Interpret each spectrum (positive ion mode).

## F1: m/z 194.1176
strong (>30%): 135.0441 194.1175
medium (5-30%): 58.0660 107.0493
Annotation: [M]+ of C11H16NO2; best candidate, uncertain: (4-carboxyphenyl)methyl-trimethylazanium, C[N+](C)(C)Cc1ccc(C(=O)O)cc1. Confidence 0.58. Observed at 8.6 min.
Chance of each structure for C11H16NO2 [M]+: (4-carboxyphenyl)methyl-trimethylazanium, C[N+](C)(C)Cc1ccc(C(=O)O)cc1, p=0.58; (3-carboxyphenyl)methyl-trimethylazanium, C[N+](C)(C)Cc1cccc(C(=O)O)c1, p=0.06; other, p=0.36
Peaks: 194.1175: C11H16NO2+ precursor; 135.0441: C8H7O2+ (C3H9N lost); 107.0493: C7H7O+ (C4H9NO lost); 58.0660: C3H8N+ (C8H8O2 lost)

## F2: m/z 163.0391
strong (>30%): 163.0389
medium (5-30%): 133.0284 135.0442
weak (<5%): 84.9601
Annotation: C9H7O3+; most likely C9H6O3 as [M+H]+. No structure assigned. Confidence 0.84. Observed at 8.6 min.
Chance of each structure for C9H8O4 [M+H-H2O]+: 3-hydroxy-4-methoxy-3H-2-benzofuran-1-one, COc1cccc2c1C(O)OC2=O, p=0.15; other, p=0.85
Peaks: 163.0389: C9H7O3+ precursor; 135.0442: C8H7O2+ (CO lost); 133.0284: C8H5O2+ (CH2O lost)

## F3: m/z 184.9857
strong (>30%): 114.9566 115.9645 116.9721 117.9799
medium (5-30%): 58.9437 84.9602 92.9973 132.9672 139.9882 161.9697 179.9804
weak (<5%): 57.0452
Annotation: Likely inorganic or metal-containing ion. Confidence 0.80. Observed at 8.6 min.

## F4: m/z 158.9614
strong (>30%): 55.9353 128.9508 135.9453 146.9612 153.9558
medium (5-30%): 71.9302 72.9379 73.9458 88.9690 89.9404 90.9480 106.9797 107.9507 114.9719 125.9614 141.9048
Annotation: Likely inorganic or metal-containing ion. Confidence 0.80. Observed at 8.6 min.

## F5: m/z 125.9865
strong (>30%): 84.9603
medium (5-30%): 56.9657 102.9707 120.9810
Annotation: Reads as calcium adduct ion (CaC3H4NO2+). Confidence 0.65. Observed at 8.6 min.

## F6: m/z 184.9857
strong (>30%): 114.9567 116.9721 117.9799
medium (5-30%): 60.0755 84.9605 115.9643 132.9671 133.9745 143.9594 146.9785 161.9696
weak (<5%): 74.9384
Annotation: Likely inorganic or metal-containing ion. Confidence 0.80. Observed at 8.6 min.

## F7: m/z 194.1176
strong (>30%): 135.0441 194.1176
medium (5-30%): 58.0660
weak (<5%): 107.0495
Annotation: [M]+ of C11H16NO2; best candidate, uncertain: (4-carboxyphenyl)methyl-trimethylazanium, C[N+](C)(C)Cc1ccc(C(=O)O)cc1. Confidence 0.58. Observed at 8.7 min.
Chance of each structure for C11H16NO2 [M]+: (4-carboxyphenyl)methyl-trimethylazanium, C[N+](C)(C)Cc1ccc(C(=O)O)cc1, p=0.58; (3-carboxyphenyl)methyl-trimethylazanium, C[N+](C)(C)Cc1cccc(C(=O)O)c1, p=0.06; other, p=0.36
Peaks: 194.1176: C11H16NO2+ precursor; 135.0441: C8H7O2+ (C3H9N lost); 107.0495: C7H7O+ (C4H9NO lost); 58.0660: C3H8N+ (C8H8O2 lost)

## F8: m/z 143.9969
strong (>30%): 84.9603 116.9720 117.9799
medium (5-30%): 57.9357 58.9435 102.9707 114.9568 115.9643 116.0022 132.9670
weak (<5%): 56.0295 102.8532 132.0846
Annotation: Likely inorganic or metal-containing ion. Confidence 0.80. Observed at 8.7 min.

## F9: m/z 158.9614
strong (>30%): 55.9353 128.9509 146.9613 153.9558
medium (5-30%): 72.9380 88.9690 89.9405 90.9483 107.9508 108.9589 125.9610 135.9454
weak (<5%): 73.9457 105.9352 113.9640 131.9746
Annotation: Likely inorganic or metal-containing ion. Confidence 0.80. Observed at 8.7 min.

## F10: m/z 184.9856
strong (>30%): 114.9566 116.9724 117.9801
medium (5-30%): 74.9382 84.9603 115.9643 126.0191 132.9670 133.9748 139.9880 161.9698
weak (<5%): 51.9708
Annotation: Likely inorganic or metal-containing ion. Confidence 0.80. Observed at 8.7 min.

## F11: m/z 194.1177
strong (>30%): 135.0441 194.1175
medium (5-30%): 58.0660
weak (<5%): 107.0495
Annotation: [M]+ of C11H16NO2; best candidate, uncertain: (4-carboxyphenyl)methyl-trimethylazanium, C[N+](C)(C)Cc1ccc(C(=O)O)cc1. Confidence 0.58. Observed at 8.7 min.
Chance of each structure for C11H16NO2 [M]+: (4-carboxyphenyl)methyl-trimethylazanium, C[N+](C)(C)Cc1ccc(C(=O)O)cc1, p=0.58; (3-carboxyphenyl)methyl-trimethylazanium, C[N+](C)(C)Cc1cccc(C(=O)O)c1, p=0.06; other, p=0.36
Peaks: 194.1175: C11H16NO2+ precursor; 135.0441: C8H7O2+ (C3H9N lost); 107.0495: C7H7O+ (C4H9NO lost); 58.0660: C3H8N+ (C8H8O2 lost)

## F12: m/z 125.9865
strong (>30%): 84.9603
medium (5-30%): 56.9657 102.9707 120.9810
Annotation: Reads as calcium adduct ion (CaC3H4NO2+). Confidence 0.65. Observed at 8.7 min.

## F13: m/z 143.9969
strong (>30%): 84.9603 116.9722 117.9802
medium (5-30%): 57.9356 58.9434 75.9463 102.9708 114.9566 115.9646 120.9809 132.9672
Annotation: Likely inorganic or metal-containing ion. Confidence 0.80. Observed at 8.7 min.

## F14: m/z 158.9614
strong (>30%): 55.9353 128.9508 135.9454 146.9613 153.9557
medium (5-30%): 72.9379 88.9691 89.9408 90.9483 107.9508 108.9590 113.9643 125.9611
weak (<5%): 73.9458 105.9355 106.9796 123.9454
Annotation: Likely inorganic or metal-containing ion. Confidence 0.80. Observed at 8.7 min.

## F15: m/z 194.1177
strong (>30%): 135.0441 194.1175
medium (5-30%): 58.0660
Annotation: [M]+ of C11H16NO2; best candidate, uncertain: (4-carboxyphenyl)methyl-trimethylazanium, C[N+](C)(C)Cc1ccc(C(=O)O)cc1. Confidence 0.58. Observed at 8.7 min.
Chance of each structure for C11H16NO2 [M]+: (4-carboxyphenyl)methyl-trimethylazanium, C[N+](C)(C)Cc1ccc(C(=O)O)cc1, p=0.58; (3-carboxyphenyl)methyl-trimethylazanium, C[N+](C)(C)Cc1cccc(C(=O)O)c1, p=0.06; other, p=0.36
Peaks: 194.1175: C11H16NO2+ precursor; 135.0441: C8H7O2+ (C3H9N lost); 58.0660: C3H8N+ (C8H8O2 lost)

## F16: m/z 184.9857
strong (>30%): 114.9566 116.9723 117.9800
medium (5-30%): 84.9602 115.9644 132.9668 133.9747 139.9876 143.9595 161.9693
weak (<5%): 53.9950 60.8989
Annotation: Likely inorganic or metal-containing ion. Confidence 0.80. Observed at 8.7 min.

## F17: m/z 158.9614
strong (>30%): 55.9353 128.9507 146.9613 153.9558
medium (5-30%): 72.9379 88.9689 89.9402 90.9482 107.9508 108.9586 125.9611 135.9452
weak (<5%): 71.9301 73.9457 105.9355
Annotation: Likely inorganic or metal-containing ion. Confidence 0.80. Observed at 8.8 min.

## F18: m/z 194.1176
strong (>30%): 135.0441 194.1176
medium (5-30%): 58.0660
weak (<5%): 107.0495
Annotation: [M]+ of C11H16NO2; best candidate, uncertain: (4-carboxyphenyl)methyl-trimethylazanium, C[N+](C)(C)Cc1ccc(C(=O)O)cc1. Confidence 0.58. Observed at 8.8 min.
Chance of each structure for C11H16NO2 [M]+: (4-carboxyphenyl)methyl-trimethylazanium, C[N+](C)(C)Cc1ccc(C(=O)O)cc1, p=0.58; (3-carboxyphenyl)methyl-trimethylazanium, C[N+](C)(C)Cc1cccc(C(=O)O)c1, p=0.06; other, p=0.36
Peaks: 194.1176: C11H16NO2+ precursor; 135.0441: C8H7O2+ (C3H9N lost); 107.0495: C7H7O+ (C4H9NO lost); 58.0660: C3H8N+ (C8H8O2 lost)

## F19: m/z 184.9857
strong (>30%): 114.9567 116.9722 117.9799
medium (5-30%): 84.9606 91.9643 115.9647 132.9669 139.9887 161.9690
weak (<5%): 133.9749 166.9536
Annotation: Likely inorganic or metal-containing ion. Confidence 0.80. Observed at 8.8 min.

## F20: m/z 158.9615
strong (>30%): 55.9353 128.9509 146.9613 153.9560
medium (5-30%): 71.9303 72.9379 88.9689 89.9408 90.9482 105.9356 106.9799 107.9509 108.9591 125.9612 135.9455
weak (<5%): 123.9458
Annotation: Likely inorganic or metal-containing ion. Confidence 0.80. Observed at 8.8 min.

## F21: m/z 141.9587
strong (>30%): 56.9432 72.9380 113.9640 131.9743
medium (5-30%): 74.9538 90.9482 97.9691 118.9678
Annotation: Likely inorganic or metal-containing ion. Confidence 0.80. Observed at 8.8 min.

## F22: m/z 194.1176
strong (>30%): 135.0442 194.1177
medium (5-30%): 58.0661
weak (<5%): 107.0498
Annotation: [M]+ of C11H16NO2; best candidate, uncertain: (4-carboxyphenyl)methyl-trimethylazanium, C[N+](C)(C)Cc1ccc(C(=O)O)cc1. Confidence 0.58. Observed at 8.8 min.
Chance of each structure for C11H16NO2 [M]+: (4-carboxyphenyl)methyl-trimethylazanium, C[N+](C)(C)Cc1ccc(C(=O)O)cc1, p=0.58; (3-carboxyphenyl)methyl-trimethylazanium, C[N+](C)(C)Cc1cccc(C(=O)O)c1, p=0.06; other, p=0.36
Peaks: 194.1177: C11H16NO2+ precursor; 135.0442: C8H7O2+ (C3H9N lost); 107.0498: C7H7O+ (C4H9NO lost); 58.0661: C3H8N+ (C8H8O2 lost)

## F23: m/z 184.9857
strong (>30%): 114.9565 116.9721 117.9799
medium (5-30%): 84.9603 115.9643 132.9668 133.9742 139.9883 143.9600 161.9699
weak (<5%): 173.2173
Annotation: Likely inorganic or metal-containing ion. Confidence 0.80. Observed at 8.8 min.

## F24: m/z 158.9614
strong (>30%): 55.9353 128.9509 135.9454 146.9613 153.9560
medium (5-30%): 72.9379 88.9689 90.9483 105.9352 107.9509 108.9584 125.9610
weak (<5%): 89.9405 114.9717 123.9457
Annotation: Likely inorganic or metal-containing ion. Confidence 0.80. Observed at 8.9 min.

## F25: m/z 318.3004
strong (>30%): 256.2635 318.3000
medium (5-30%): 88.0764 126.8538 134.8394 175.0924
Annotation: C18H40NO3+; most likely C18H39NO3 as [M+H]+. No structure assigned. Confidence 0.83. Observed at 8.9 min.
Peaks: 318.3000: C18H40NO3+ precursor; 256.2635: C16H34NO+ (C2H6O2 lost); 88.0764: C4H10NO+

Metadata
MS platform: orbitrap Q-Exactive focus
Run type: blank
Dataset: 2107 absorption Pueraria montana lobata
